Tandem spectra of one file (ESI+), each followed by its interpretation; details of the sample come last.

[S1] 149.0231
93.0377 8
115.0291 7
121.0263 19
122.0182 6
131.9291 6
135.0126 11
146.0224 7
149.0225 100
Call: Ion formula C8H5O3+; adduct and structure open. Retention time: 211 s.

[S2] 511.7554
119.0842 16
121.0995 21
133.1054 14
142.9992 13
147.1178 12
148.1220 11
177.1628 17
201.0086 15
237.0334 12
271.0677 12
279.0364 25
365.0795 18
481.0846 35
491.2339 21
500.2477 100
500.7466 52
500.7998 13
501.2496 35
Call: Unknown. Retention time: 211 s.

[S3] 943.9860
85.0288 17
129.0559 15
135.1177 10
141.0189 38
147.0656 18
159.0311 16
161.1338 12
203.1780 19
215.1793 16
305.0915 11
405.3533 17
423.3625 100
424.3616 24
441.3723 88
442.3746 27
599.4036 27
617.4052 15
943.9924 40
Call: Small ions: 141.0189 C6H5O4+, 85.0288 C4H5O2+. Retention time: 210 s.

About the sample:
Organism listed for the study: Homo sapiens
Acquired on: maXis
Strain: Enterococcus faecium ERV99
Material: culture supernatant
Setting: anaerobic
Method: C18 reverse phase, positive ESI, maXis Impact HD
Medium: tryptic soy broth
Extract: SPE, 100% methanol elution
Study: HMP cultures full set
Accession: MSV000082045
